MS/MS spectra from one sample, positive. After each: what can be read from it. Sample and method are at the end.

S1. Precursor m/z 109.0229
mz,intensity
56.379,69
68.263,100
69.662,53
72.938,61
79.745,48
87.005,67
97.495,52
Reads as inorganic or metal-containing ion. This scan alone may not settle the call. It comes off at 12.1 min.

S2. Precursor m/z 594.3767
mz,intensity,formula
60.082,25,C3H10N+
71.074,7,
86.097,66,C5H12N+
98.985,3,
104.108,7,C5H14NO+
125.000,29,C2H6O4P+
184.074,100,C5H15NO4P+
594.377,45,C29H57NO9P+ (precursor)
Likely the lipid PC 21:1;O (C29H57NO9P, [M]+). It comes off at 12.1 min.

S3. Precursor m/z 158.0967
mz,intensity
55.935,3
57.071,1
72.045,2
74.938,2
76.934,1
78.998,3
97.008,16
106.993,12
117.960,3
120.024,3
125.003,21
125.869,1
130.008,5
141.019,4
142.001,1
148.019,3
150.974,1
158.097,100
Low-mass fragments fit 57.071 C4H9+. It comes off at 12.2 min.

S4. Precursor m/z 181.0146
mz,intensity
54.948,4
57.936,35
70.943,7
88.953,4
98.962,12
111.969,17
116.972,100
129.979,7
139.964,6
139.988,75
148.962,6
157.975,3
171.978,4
Reads as inorganic or metal-containing ion. It comes off at 12.1 min.

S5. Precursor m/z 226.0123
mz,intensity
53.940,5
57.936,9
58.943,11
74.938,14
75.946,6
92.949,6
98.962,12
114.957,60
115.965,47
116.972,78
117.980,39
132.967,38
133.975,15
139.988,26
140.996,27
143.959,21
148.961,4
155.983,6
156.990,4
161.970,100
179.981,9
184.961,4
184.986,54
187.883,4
Reads as inorganic or metal-containing ion. It comes off at 12.3 min.

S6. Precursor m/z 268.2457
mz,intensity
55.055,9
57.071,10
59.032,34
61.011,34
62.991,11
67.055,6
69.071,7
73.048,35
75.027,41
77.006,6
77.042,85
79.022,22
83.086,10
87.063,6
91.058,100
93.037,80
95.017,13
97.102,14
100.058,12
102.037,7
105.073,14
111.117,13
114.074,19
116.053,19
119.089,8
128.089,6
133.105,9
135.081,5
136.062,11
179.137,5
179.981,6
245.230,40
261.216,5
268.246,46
Low-mass fragments fit 67.055 C5H7+, 57.071 C4H9+, 55.055 C4H7+. It comes off at 12.1 min.

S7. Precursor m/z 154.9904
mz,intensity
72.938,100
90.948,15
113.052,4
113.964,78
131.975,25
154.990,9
Reads as inorganic or metal-containing ion. It comes off at 12.1 min.

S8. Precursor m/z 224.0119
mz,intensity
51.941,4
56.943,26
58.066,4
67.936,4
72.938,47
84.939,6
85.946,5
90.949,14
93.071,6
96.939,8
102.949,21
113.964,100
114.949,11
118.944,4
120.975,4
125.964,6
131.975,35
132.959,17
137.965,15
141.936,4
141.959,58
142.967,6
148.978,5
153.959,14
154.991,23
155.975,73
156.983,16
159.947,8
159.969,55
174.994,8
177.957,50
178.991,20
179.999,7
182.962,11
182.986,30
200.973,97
Reads as inorganic or metal-containing ion. It comes off at 12.3 min.

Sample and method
Species: Mus musculus
Mass spectrometer: Q Exactive
Preparation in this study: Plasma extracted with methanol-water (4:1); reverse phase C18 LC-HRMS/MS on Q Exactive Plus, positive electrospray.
Method: C18 positive, Q Exactive Plus
Extract: methanol-water (4:1)
Material: blood plasma
Health: healthy
Treatment: prebiotic
Strain: C57Bl/6j
Data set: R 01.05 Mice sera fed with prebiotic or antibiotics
Tags: C57Bl/6, Mice, plasma
